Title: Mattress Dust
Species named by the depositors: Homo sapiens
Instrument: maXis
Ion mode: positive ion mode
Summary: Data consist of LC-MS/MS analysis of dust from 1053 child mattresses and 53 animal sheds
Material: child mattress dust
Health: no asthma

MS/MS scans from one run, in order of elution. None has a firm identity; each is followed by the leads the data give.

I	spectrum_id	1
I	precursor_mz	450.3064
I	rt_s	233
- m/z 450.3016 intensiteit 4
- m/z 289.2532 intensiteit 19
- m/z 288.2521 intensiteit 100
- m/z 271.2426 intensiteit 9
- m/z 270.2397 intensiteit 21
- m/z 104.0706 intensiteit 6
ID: Ion formula probably C22H44NO8+. (p = 0.68).
Assigned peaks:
- 104.0706 C4H10NO2+
- 270.2397 C16H32NO2+
- 288.2521 C16H34NO3+
- 450.3016 C22H44NO8+ (precursor)

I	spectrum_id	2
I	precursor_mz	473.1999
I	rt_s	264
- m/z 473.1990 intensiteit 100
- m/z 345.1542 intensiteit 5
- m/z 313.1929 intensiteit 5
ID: Ion C20H34NaO11+, likely [M+Na]+ of C20H34O11; structure open. Class: Carboxylic acids and derivatives. Another ion of the same compound would help confirm this. (p = 0.93)

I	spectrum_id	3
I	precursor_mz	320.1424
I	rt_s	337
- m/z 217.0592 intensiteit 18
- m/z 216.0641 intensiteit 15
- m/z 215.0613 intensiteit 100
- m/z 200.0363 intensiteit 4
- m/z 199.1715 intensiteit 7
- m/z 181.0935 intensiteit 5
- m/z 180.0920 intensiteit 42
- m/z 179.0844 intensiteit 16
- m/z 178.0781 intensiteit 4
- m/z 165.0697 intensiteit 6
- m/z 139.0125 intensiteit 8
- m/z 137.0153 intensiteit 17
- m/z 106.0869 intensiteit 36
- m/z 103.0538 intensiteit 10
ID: Ion formula probably C18H23ClNO2+. (p = 0.51).
Assigned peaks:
- 103.0538 C8H7+
- 106.0869 C4H12NO2+
- 137.0153 C8H6Cl+
- 165.0697 C13H9+
- 179.0844 C8H16ClO2+
- 215.0613 C14H12Cl+
Candidates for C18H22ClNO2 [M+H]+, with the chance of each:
- CC(OCC[N+](C)(C)[O-])(c1ccccc1)c1ccc(Cl)cc1 (in silico), p=18%
- not listed, p=82%

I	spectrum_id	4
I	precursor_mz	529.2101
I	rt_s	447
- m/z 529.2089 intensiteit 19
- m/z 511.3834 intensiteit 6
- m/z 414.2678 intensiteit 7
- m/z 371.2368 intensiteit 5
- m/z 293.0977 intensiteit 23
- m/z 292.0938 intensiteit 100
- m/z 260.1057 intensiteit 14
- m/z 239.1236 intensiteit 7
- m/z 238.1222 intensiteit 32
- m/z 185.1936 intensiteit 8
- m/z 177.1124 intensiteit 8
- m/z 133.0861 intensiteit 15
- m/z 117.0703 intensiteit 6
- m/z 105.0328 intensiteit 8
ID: [M+Na]+ of C32H30N2O4; best candidate, uncertain: Asperphenamate, O=C(NC(COC(=O)C(Cc1ccccc1)NC(=O)c1ccccc1)Cc1ccccc1)c1ccccc1. (p = 0.64).
Assigned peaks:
- 117.0703 C9H9+
- 529.2089 C32H30N2NaO4+ (precursor)
Candidates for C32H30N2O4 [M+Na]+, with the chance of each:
- Asperphenamate, O=C(NC(COC(=O)C(Cc1ccccc1)NC(=O)c1ccccc1)Cc1ccccc1)c1ccccc1, p=64%
- Aurantiamide benzoate, O=C(NC(Cc1ccccc1)C(=O)NC(COC(=O)c1ccccc1)Cc1ccccc1)c1ccccc1, p=4%
- not listed, p=32%

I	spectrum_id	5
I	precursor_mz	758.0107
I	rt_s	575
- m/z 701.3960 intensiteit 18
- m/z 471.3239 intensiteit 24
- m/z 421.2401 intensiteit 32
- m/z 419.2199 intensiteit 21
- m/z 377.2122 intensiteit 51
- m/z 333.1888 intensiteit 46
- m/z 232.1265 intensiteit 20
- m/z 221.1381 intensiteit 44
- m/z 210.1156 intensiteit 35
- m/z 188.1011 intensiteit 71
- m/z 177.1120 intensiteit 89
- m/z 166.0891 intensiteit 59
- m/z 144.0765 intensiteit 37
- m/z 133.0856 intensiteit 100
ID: No confident match or formula.

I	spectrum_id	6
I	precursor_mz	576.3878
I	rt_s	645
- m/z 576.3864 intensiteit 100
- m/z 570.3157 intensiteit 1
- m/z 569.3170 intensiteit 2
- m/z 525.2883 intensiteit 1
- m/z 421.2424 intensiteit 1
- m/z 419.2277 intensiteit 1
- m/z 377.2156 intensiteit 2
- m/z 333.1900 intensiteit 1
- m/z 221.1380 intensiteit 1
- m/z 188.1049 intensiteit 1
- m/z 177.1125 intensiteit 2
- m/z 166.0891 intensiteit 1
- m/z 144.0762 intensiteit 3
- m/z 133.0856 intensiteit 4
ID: Formula candidates: C33H54NO7+, score 0.20.
